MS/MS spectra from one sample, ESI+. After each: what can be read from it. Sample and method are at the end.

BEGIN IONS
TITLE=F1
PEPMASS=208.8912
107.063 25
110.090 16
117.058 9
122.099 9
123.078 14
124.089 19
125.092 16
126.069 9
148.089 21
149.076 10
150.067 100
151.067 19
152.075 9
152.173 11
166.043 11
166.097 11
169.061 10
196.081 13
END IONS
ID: Unassigned. RT = 13.0 min

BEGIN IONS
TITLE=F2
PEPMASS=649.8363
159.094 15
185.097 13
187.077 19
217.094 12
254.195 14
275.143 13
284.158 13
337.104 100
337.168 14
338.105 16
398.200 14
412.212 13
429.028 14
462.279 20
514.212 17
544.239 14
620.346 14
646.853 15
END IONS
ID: No confident match or formula. RT = 3.5 min

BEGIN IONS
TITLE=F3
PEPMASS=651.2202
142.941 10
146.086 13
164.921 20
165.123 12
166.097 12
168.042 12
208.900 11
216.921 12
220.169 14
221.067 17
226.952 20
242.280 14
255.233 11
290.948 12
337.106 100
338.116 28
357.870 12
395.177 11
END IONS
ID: Low-mass fragments fit 166.097 C8H12N3O+, 165.123 C6H17N2O3+. RT = 10.8 min

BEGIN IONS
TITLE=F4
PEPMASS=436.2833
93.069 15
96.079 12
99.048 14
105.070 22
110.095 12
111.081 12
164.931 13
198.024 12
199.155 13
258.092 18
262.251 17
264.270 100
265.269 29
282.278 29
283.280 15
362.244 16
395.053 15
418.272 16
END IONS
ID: Mass differences fit H2O to 418.272. Low-mass fragments fit 111.081 C7H11O+, 105.070 C8H9+, 93.069 C7H9+. RT = 6.1 min

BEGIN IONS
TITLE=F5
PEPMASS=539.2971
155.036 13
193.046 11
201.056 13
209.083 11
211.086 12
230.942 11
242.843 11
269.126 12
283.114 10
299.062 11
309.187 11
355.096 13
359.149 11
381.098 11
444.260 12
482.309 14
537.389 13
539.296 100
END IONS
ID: Best ion formula, uncertain: C30H44NaO7+. A better scan would help confirm this. Some main peaks are unassigned, so the spectrum may be mixed. RT = 8.2 min

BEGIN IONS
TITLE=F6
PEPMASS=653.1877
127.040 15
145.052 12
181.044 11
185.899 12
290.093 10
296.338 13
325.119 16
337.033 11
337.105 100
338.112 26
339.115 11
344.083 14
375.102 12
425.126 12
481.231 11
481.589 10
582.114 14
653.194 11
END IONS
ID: Low-mass fragments fit 127.040 C6H7O3+. RT = 2.5 min

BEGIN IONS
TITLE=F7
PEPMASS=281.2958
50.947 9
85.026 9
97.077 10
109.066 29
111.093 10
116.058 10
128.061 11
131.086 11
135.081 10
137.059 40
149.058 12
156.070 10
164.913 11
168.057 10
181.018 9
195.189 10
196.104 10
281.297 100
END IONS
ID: No confident match or formula. RT = 6.1 min

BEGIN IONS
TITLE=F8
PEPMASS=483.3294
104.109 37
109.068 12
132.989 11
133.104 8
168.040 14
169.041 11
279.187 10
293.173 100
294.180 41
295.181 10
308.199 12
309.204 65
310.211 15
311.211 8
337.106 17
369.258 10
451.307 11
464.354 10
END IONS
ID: Low-mass fragments fit 168.040 C6H6N3O3+. RT = 8.0 min

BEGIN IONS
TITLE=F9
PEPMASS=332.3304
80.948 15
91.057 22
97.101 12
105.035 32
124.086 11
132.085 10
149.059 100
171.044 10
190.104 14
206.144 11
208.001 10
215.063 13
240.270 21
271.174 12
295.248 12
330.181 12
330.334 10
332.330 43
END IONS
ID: Best ion formula, uncertain: C23H42N+. Some main peaks are unassigned, so the spectrum may be mixed. RT = 13.0 min

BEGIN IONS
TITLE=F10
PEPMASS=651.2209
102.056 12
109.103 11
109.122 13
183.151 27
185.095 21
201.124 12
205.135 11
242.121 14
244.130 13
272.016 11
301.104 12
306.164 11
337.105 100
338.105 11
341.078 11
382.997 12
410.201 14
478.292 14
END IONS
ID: Low-mass fragments fit 102.056 C4H8NO2+. RT = 4.1 min

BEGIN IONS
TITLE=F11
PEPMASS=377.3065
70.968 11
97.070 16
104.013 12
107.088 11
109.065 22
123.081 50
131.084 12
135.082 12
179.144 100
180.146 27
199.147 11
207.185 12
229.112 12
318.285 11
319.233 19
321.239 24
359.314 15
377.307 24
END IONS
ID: Low-mass fragments fit 123.081 C8H11O+, 109.065 C7H9O+. RT = 9.0 min

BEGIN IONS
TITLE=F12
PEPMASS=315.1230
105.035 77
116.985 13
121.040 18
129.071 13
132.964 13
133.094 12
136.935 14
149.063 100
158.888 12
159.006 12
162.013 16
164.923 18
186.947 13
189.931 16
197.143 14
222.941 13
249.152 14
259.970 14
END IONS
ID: Best ion formula, uncertain: C18H19O5+. Some main peaks are unassigned, so the spectrum may be mixed. RT = 13.6 min

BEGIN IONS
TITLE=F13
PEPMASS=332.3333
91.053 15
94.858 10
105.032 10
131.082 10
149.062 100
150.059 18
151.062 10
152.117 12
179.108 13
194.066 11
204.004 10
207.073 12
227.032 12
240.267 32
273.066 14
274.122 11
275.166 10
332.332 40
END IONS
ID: Low-mass fragments fit 131.082 C5H11N2O2+, 91.053 C7H7+. Possible markers: 91.053 (benzyl or tropylium). RT = 12.5 min

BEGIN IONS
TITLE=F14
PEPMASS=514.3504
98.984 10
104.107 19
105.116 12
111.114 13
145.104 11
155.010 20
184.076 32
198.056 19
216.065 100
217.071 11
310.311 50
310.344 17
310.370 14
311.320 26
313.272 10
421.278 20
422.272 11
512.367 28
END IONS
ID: Low-mass fragments fit 104.107 C5H14NO+. Possible markers: 104.107 (choline). RT = 6.3 min

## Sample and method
Study organism: Porites
Instrument: maXis
Method: maXis QTOF
Data set: Coral Interface Metabolomics
Repository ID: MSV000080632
